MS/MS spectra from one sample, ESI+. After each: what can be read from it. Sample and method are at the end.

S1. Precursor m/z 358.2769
MZ=341.250|INT=100 C20H37O2S+ loss of NH3
MZ=342.256|INT=45
MZ=81.067|INT=40
MZ=91.054|INT=33 C7H7+
MZ=83.086|INT=25 C6H11+
MZ=343.250|INT=24
MZ=95.085|INT=23 C7H11+
MZ=133.101|INT=23 C10H13+
MZ=109.103|INT=22
MZ=111.116|INT=22 C8H15+
MZ=264.244|INT=22
MZ=147.116|INT=21 C11H15+
MZ=123.118|INT=17
MZ=285.293|INT=17
MZ=163.144|INT=14
MZ=169.124|INT=12
MZ=309.144|INT=12
MZ=342.225|INT=12
MZ=101.040|INT=12
MZ=145.017|INT=12
MZ=137.134|INT=11
MZ=139.117|INT=11
Call: Ion formula probably C20H40NO2S+. Estimated probability 0.55. Eluted at 285 s.

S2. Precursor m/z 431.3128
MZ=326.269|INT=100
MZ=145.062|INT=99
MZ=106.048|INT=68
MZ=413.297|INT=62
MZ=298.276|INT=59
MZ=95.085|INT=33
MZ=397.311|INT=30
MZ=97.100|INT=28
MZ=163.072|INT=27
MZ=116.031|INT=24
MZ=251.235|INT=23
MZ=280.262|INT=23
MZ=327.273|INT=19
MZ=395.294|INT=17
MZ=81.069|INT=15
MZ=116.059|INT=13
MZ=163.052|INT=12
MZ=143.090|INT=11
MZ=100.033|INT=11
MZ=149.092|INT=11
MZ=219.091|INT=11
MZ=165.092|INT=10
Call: Ion formula probably C27H43O4+. A better scan would help confirm this. Some main peaks are unassigned, so the spectrum may be mixed. Eluted at 287 s.

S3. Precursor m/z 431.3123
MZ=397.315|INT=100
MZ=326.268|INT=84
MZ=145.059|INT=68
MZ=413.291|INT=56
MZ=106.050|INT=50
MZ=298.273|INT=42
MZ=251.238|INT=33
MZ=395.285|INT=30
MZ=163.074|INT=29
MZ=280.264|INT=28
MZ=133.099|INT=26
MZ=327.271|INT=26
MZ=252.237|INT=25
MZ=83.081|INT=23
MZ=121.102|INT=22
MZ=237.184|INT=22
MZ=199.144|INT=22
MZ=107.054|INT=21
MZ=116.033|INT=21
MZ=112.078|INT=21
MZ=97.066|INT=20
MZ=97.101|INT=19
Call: Ion formula probably C22H43N2O6+. A better scan would help confirm this. Eluted at 287 s.

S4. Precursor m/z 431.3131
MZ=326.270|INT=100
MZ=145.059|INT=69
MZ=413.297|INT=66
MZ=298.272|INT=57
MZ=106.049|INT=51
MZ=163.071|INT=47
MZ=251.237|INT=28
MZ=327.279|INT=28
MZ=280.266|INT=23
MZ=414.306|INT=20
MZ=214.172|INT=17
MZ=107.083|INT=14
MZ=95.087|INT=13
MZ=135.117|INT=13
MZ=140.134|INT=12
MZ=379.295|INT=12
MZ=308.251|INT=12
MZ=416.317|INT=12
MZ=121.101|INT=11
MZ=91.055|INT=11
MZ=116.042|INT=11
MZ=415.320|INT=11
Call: Ion formula probably C27H43O4+. A better scan would help confirm this. Some main peaks are unassigned, so the spectrum may be mixed. Eluted at 288 s.

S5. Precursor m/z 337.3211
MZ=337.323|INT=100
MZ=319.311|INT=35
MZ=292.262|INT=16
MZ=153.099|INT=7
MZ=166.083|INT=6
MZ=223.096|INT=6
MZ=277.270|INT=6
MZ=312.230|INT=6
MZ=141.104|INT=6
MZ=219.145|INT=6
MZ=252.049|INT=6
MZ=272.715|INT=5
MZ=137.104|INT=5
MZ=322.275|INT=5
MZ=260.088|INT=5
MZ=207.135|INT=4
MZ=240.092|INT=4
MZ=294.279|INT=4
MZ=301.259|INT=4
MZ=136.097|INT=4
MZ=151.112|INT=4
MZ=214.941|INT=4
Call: Losses from the precursor: C2H7N to 292.262. By mass alone: 136.097 C5H14NO3+. Eluted at 290 s.

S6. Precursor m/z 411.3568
MZ=84.079|INT=100 C5H10N+
MZ=411.357|INT=65 C24H47N2O3+ (precursor)
MZ=409.343|INT=21
MZ=365.318|INT=13
MZ=147.113|INT=13 C6H15N2O2+
MZ=348.322|INT=11
MZ=85.077|INT=10
MZ=130.083|INT=9
MZ=349.327|INT=7
MZ=321.286|INT=6
MZ=109.096|INT=6
MZ=141.000|INT=5
MZ=303.298|INT=5 C17H39N2O2+ loss of C7H8O
MZ=314.144|INT=5
MZ=275.195|INT=5
MZ=112.069|INT=4
MZ=119.083|INT=4
MZ=167.083|INT=4
MZ=335.168|INT=4
MZ=145.102|INT=4
MZ=138.062|INT=4
MZ=205.152|INT=4
Call: C24H47N2O3+; most likely C24H46N2O3 as [M+H]+. No structure assigned. Class: Carboxylic acids and derivatives. Estimated probability 0.80. Eluted at 291 s.

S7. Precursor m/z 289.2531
MZ=289.252|INT=100 C20H33O+ (precursor)
MZ=271.240|INT=56 C20H31+ loss of H2O
MZ=231.206|INT=22
MZ=109.100|INT=20 C8H13+ loss of C12H20O
MZ=287.315|INT=20
MZ=149.132|INT=19 C11H17+ loss of C9H16O
MZ=161.132|INT=18 C12H17+ loss of C8H16O
MZ=95.086|INT=16 C7H11+ loss of C13H22O
MZ=272.247|INT=14
MZ=163.146|INT=13 C12H19+ loss of C8H14O
MZ=81.069|INT=12 C6H9+
MZ=121.099|INT=12
MZ=135.117|INT=11 C10H15+ loss of C10H18O
MZ=191.180|INT=11
MZ=201.162|INT=9 C15H21+ loss of C5H12O
MZ=269.305|INT=8
MZ=133.102|INT=8
MZ=151.146|INT=7
MZ=93.070|INT=7 C7H9+ loss of C13H24O
MZ=270.279|INT=7
MZ=175.149|INT=6
MZ=150.133|INT=6
Call: The ion is C20H33O+. A better scan would help confirm this. Estimated probability 0.97. Eluted at 295 s.
Structure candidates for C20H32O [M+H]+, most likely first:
  C=C1CCC2C3CCC4CC(O)CCC4(C)C3CCC12C (13%)
  CC1CCC2C3CC=C4CC(O)CCC4(C)C3CCC12C (4%)
  C=C1CC2C3CCC4CC(O)CCC4(C)C3CCC2(C)C1 (3%)
  something else (80%)

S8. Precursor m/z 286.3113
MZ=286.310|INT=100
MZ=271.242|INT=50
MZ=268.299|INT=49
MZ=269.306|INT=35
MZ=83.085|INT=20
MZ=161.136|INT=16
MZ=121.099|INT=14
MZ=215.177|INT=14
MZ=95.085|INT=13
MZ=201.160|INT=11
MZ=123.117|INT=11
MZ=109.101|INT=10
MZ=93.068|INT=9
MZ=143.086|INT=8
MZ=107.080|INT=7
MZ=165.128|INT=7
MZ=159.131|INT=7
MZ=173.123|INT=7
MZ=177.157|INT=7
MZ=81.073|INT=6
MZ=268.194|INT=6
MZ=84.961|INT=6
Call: The ion is C18H40NO+. A better scan would help confirm this. Eluted at 295 s.

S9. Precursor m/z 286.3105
MZ=268.299|INT=100 C18H38N+ loss of H2O
MZ=269.300|INT=43
MZ=286.309|INT=39 C18H40NO+ (precursor)
MZ=271.246|INT=16
MZ=149.128|INT=11
MZ=175.150|INT=11
MZ=231.211|INT=9
MZ=107.087|INT=7
MZ=109.099|INT=6
MZ=215.184|INT=5
MZ=213.177|INT=4
MZ=250.129|INT=4
MZ=271.282|INT=4
MZ=193.153|INT=3
MZ=203.131|INT=3
MZ=83.084|INT=3
MZ=91.050|INT=3
MZ=129.991|INT=3
Call: Probably SPB 18:0;O, C18H39NO, as [M+H]+. Estimated probability 0.79. Eluted at 296 s.

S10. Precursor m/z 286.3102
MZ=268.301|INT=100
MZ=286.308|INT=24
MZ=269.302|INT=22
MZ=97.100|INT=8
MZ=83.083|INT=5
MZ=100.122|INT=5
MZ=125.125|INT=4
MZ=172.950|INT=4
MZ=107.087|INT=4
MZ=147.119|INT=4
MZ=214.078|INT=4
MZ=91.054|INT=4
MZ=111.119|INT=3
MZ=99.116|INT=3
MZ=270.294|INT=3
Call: The ion is C18H40NO+. A better scan would help confirm this. Eluted at 299 s.

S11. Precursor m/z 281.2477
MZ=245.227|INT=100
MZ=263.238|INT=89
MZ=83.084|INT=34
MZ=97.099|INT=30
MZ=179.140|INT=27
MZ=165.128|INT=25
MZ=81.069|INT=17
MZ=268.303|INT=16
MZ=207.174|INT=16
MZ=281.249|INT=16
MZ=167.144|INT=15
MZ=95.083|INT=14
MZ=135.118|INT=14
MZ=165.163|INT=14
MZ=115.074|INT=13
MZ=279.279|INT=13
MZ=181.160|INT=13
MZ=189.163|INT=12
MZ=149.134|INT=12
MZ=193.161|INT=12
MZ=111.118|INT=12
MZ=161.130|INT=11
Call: The ion is C18H33O2+. Eluted at 300 s.

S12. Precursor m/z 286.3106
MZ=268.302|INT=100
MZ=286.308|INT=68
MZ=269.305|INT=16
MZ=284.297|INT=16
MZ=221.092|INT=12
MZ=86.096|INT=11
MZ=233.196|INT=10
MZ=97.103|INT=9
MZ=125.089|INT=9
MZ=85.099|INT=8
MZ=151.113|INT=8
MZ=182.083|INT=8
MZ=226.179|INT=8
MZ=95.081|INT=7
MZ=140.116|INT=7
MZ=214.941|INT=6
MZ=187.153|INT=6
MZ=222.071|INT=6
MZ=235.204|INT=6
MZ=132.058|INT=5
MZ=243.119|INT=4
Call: C18H40NO+; most likely C18H39NO as [M+H]+. No structure assigned. Eluted at 300 s.

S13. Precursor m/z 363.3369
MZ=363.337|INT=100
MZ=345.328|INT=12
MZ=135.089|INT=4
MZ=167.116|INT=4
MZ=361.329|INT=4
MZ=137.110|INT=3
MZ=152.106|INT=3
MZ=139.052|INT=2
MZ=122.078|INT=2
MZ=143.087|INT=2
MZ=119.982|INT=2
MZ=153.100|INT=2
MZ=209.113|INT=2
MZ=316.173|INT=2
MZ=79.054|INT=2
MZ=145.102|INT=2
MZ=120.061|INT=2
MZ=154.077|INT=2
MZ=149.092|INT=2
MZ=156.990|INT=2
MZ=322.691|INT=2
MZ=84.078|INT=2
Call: By mass alone: 152.106 C9H14NO+, 79.054 C6H7+. Eluted at 303 s.

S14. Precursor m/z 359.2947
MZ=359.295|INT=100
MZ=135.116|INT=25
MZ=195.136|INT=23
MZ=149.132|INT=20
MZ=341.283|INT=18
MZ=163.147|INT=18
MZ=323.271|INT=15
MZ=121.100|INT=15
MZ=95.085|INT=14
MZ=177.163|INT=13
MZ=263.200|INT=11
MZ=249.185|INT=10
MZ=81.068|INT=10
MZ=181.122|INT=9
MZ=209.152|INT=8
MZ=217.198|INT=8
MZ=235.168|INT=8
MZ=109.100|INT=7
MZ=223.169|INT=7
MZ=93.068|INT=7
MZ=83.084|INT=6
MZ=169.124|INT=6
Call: Candidate ion formulas, none certain: C24H39O2+, score 0.94. Under C24H39O2+: assigned ions: 341.283 C24H37O+, 323.271 C24H35+, 263.200 C17H27O2+, 235.168 C15H23O2+, 209.152 C13H21O2+, 195.136 C12H19O2+, 181.122 C11H17O2+, 177.163 C13H21+, 163.147 C12H19+, 149.132 C11H17+, 135.116 C10H15+, 121.100 C9H13+, 109.100 C8H13+, 95.085 C7H11+, 81.068 C6H9+. Losses from the precursor: H2O to 341.283, 2 H2O to 323.271. Eluted at 305 s.

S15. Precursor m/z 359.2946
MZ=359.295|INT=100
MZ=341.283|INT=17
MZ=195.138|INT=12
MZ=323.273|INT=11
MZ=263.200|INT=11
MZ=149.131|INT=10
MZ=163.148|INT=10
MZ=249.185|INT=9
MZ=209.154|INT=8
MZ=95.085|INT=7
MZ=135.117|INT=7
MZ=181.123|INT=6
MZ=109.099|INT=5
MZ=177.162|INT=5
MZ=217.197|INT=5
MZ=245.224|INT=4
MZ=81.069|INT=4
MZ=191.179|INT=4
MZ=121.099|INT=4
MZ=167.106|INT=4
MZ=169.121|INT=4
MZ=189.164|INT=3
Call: Losses from the precursor: H2O to 341.283, 2 H2O to 323.273. By mass alone: 163.148 C12H19+, 149.131 C11H17+, 135.117 C10H15+, 95.085 C7H11+. Eluted at 307 s.

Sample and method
Sample origin: Homo sapiens
Acquired on: maXis
This injection: material: feces; extract: methanol-water (1:1); method: reverse phase C18, ESI positive, maXis II; clinical group: healthy
Project: twin study
MassIVE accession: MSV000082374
